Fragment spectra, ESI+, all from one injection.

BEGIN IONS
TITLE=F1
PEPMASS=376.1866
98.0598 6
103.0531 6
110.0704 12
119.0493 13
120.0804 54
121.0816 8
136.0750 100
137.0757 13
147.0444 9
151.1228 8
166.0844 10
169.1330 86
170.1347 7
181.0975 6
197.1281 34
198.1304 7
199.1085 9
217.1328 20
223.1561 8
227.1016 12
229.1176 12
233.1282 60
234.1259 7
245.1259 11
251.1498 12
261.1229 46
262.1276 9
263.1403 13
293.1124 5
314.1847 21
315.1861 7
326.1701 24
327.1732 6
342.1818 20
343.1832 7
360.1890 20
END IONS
Candidate ion formulas, none certain: C19H26N3O5+ 0.29. Small ions: 151.1228 C9H15N2+, 120.0804 C8H10N+. It comes off at 4.3 min.

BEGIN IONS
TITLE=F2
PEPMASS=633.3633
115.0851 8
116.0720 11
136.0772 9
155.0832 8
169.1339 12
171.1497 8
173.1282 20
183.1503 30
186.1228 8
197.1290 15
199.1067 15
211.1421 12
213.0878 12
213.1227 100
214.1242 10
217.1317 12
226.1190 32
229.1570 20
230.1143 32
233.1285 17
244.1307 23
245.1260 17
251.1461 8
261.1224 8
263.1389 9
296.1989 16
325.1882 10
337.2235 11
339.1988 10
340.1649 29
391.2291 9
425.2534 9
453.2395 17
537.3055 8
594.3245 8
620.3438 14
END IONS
Small ions: 171.1497 C9H19N2O+, 169.1339 C9H17N2O+, 115.0851 C5H11N2O+. It comes off at 4.9 min.

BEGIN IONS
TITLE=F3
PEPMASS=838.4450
155.0806 7 C7H11N2O2+
183.1487 10 C10H19N2O+
211.1440 2
217.1333 6 C13H17N2O+
230.1131 30
231.1166 3
240.1694 3
245.1275 12 C14H17N2O2+
246.1306 2
252.1338 12 C12H18N3O3+
268.1658 2
337.2228 52
338.2251 10
342.1822 2
365.2180 62
366.2213 12
399.2020 4
440.2507 6
462.2726 4
484.2909 3
497.2699 3
512.2861 4
577.2981 9
578.2987 2
581.3436 7
582.3485 3
594.3237 100
595.3267 30
596.3300 6
609.3386 27
610.3423 9
611.3447 2
741.3924 6 C36H53N8O9+
742.3927 3
821.4232 3
838.4455 96 C41H60N9O10+ (precursor)
END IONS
Tentatively CCC(C)C(NC(=O)C1CCCN1C(=O)CNC(=O)C1CCCN1C(=O)C(Cc1ccccc1)NC(=O)C1CCCN1)C(=O)N1CCCC1C(=O)NC(CC(N)=O)C(=O)O or a related isomer (C41H59N9O10, [M+H]+). Likely class: Peptidomimetics. It comes off at 4.1 min.
Possible structures for C41H59N9O10 [M+H]+ (probability): 52% CCC(C)C(NC(=O)C1CCCN1C(=O)CNC(=O)C1CCCN1C(=O)C(Cc1ccccc1)NC(=O)C1CCCN1)C(=O)N1CCCC1C(=O)NC(CC(N)=O)C(=O)O | 5% CC(C)CC(NC(=O)C1CCCN1C(=O)CNC(=O)C1CCCN1C(=O)C(Cc1ccccc1)NC(=O)C1CCCN1)C(=O)N1CCCC1C(=O)NC(CC(N)=O)C(=O)O (in silico) | 43% not listed

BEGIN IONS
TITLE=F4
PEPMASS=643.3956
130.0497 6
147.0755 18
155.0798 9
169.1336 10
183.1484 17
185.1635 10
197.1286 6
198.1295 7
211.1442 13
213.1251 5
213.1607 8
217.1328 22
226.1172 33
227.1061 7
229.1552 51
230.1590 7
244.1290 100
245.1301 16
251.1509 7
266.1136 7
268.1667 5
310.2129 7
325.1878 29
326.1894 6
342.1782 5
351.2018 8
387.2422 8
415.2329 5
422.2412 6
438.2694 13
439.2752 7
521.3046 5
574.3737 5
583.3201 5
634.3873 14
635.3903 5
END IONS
Small ions: 169.1336 C9H17N2O+, 130.0497 C5H8NO3+. It comes off at 4.9 min.

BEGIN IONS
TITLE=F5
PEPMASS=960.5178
155.0807 4 C7H11N2O2+
183.1501 2
197.1268 4
211.1452 2
213.1239 10 C10H17N2O3+
215.1390 3
217.1327 8 C13H17N2O+
226.1203 3
229.1557 4
230.1142 2
244.1292 4
245.1267 8
263.1409 6 C19H19O+
300.1923 9
325.1886 2
337.2245 8
344.1841 3
357.2104 3
360.1935 6
365.2169 11
399.2037 4
438.2686 2
454.2661 100
455.2702 29
456.2698 3
553.3336 3
601.3243 2
661.3314 3
698.3875 32
699.3893 14
700.3943 3
733.4584 2
846.5436 2
861.4467 3
871.4802 3
960.5173 44 C49H70N9O11+ (precursor)
END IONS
C49H70N9O11+; most likely C49H69N9O11 as [M+H]+. No structure assigned. It comes off at 4.8 min.

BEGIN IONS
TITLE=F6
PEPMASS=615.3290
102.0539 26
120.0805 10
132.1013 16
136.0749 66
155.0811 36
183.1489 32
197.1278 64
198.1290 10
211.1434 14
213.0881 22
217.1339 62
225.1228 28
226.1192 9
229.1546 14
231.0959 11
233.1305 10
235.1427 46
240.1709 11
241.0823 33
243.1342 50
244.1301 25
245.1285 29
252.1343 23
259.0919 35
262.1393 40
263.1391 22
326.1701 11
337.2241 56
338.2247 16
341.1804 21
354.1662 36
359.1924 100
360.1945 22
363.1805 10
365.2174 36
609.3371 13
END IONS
Small ions: 120.0805 C8H10N+, 102.0539 C4H8NO2+. It comes off at 4.4 min.

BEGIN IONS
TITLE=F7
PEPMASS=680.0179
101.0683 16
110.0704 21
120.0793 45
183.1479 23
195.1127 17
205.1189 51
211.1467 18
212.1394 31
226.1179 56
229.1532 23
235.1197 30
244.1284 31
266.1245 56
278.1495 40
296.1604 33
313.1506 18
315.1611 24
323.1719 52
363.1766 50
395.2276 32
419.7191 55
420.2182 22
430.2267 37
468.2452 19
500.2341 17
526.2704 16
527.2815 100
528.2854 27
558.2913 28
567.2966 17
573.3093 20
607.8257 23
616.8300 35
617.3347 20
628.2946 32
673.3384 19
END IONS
No annotation. It comes off at 4.5 min.

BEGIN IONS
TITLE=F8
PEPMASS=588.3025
110.0703 5 C5H8N3+
116.0679 5
120.0793 9 C8H10N+
122.0702 4 C6H8N3+
166.0857 30 C9H12NO2+
169.1324 82 C9H17N2O+
170.1355 8
181.0978 20 C9H13N2O2+
183.1483 21 C10H19N2O+
197.1283 74 C10H17N2O2+
198.1312 8
199.1073 5 C9H15N2O3+
209.0920 24 C10H13N2O3+
211.1435 28 C11H19N2O2+
212.1475 5
217.1291 7 C8H17N4O3+
227.1003 4
229.1176 5 C10H17N2O4+
229.1545 6 C11H21N2O3+
230.1127 4
235.1194 4
235.1528 12
244.1289 7 C10H18N3O4+
263.1414 100 C19H19O+
264.1441 21
266.1241 4
298.1749 4
308.1578 4 C15H22N3O4+
326.1712 59
327.1747 10
351.2004 4
352.1962 4
374.1705 10 C19H24N3O5+
392.1799 10 C19H26N3O6+
473.2891 6
588.3040 21 C29H42N5O8+ (precursor)
END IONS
[M+H]+ of C29H41N5O8; probably CC(C)C(NC(=O)C1CCCN1)C(=O)NC(CCC(=O)O)C(=O)N1CCCC1C(=O)NC(Cc1ccccc1)C(=O)O or a near isomer. Likely class: Polypeptides. It comes off at 3.8 min.
Possible structures for C29H41N5O8 [M+H]+ (probability): 78% CC(C)C(NC(=O)C1CCCN1)C(=O)NC(CCC(=O)O)C(=O)N1CCCC1C(=O)NC(Cc1ccccc1)C(=O)O | 22% not listed

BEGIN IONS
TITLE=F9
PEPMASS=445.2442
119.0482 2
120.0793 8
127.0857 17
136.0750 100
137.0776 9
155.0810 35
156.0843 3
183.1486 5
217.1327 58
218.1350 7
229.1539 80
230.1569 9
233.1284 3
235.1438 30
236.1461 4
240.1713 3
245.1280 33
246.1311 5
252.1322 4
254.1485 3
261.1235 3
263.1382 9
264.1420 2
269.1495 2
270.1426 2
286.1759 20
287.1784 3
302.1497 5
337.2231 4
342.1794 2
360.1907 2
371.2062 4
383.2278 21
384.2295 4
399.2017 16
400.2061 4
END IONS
Candidate ion formulas, none certain: C23H33N4O5+ 0.13. Mass differences fit C2H6O to 399.2017. It comes off at 4.9 min.

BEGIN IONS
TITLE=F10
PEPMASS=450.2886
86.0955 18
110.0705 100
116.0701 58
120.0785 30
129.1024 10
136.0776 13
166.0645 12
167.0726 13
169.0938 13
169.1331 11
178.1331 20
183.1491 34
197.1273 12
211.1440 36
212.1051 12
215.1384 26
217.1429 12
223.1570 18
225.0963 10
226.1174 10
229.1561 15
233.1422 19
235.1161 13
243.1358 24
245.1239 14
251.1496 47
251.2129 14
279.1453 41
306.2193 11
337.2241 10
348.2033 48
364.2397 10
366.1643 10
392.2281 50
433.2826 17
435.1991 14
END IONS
Small ions: 116.0701 C5H10NO2+, 86.0955 C5H12N+. It comes off at 4.8 min.

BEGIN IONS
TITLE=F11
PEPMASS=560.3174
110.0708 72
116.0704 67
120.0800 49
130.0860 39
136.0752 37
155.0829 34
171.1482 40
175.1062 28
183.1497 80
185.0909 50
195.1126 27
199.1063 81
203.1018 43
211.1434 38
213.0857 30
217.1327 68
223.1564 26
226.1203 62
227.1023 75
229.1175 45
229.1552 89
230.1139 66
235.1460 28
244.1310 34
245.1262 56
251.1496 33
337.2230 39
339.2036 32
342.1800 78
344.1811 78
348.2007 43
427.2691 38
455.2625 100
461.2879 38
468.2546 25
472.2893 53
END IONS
Small ions: 120.0800 C8H10N+, 116.0704 C5H10NO2+. It comes off at 4.9 min.

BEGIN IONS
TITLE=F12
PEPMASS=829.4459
169.0966 6 C8H13N2O2+
169.1312 4
171.1117 6 C8H15N2O2+
199.1098 6 C14H15O+
215.1369 5
217.1338 22 C13H17N2O+
218.1360 3
227.1029 21
228.1054 3
229.1562 16
230.1139 7
242.1492 7 C11H20N3O3+
244.1286 6
245.1256 16
268.1669 4
296.1606 6
316.1663 7
326.1694 4
338.1367 3
339.1991 5
341.1812 3
344.1817 100
345.1850 17
346.1869 4
428.2166 3
437.2018 6
458.2721 6
467.2507 3
471.2222 5
486.2699 11
491.2491 6
588.3016 49
589.3051 15
659.3405 10
660.3392 3
829.4430 20 C40H61N8O11+ (precursor)
END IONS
C40H61N8O11+; most likely C40H60N8O11 as [M+H]+. No structure assigned. It comes off at 4.4 min.

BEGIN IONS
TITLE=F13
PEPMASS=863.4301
120.0816 9 C8H10N+
141.0997 8
169.0974 17 C8H13N2O2+
183.1491 6 C10H19N2O+
199.1075 7 C9H15N2O3+
217.0826 10
217.1342 14 C13H17N2O+
226.1190 8
227.1031 34
228.1043 6
229.1545 12 C11H21N2O3+
244.1288 10
245.1288 15
316.1642 12 C17H22N3O3+
322.1777 6
326.1710 41
327.1742 7
374.1720 8
413.2163 6
428.2116 7
445.2413 10
456.2825 7
471.2216 7
473.2399 15
542.2602 12
544.2724 7
548.2718 48
549.2759 16
613.3384 7
641.3245 27
642.3339 12
695.3401 7
717.3857 7
717.8784 7
788.4008 7
863.4304 100
END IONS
C43H59N8O11+; most likely C43H58N8O11 as [M+H]+. No structure assigned. It comes off at 4.8 min.

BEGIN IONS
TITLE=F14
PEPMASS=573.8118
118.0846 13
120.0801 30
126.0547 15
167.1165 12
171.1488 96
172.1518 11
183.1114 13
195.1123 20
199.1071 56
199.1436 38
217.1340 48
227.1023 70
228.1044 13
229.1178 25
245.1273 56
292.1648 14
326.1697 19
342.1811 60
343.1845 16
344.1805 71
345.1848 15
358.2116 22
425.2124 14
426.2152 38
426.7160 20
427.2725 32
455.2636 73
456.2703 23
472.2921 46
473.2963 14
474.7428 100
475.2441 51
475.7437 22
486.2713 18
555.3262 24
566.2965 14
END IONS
Small ions: 120.0801 C8H10N+, 118.0846 C5H12NO2+. It comes off at 5.0 min.

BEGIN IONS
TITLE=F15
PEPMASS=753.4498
147.0755 4 C5H11N2O3+
167.0813 3
169.1330 7 C9H17N2O+
173.1274 6 C8H17N2O2+
184.1078 7 C8H14N3O2+
195.0760 3
197.1279 5 C10H17N2O2+
201.1229 16 C9H17N2O3+
211.1436 5 C11H19N2O2+
212.1025 46 C9H14N3O3+
213.1044 3
229.1542 62 C11H21N2O3+
230.1579 5
244.1289 100
245.1324 12
298.1743 3
309.1478 4
310.2128 5
314.2066 11
316.1517 5
338.2084 5
343.1974 6
411.2593 11
412.2618 3
413.2023 4
423.2248 4
440.2490 87
441.2522 16
482.3344 3
510.2209 3
510.3264 10
511.3306 3
527.2449 7 C22H35N6O9+
553.3309 7
738.3657 3
753.4498 7 C35H61N8O10+ (precursor)
END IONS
C35H61N8O10+; most likely C35H60N8O10 as [M+H]+. No structure assigned. It comes off at 3.8 min.

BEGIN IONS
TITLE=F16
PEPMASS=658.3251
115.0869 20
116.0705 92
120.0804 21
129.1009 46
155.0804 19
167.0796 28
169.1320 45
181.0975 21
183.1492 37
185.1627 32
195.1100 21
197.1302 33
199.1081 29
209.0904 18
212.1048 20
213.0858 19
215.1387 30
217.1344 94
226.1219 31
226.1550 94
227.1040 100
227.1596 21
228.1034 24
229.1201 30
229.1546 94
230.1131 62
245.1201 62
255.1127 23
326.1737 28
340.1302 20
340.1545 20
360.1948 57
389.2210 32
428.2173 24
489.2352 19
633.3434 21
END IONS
Small ions: 120.0804 C8H10N+, 116.0705 C5H10NO2+, 115.0869 C5H11N2O+. It comes off at 4.8 min.

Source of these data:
Source: Staphylococcus aureus
Acquired on: impact
Sample: method: positive polarity, MS2; medium: CA-MHB; strain: LAC; time: 0.5 h
Title: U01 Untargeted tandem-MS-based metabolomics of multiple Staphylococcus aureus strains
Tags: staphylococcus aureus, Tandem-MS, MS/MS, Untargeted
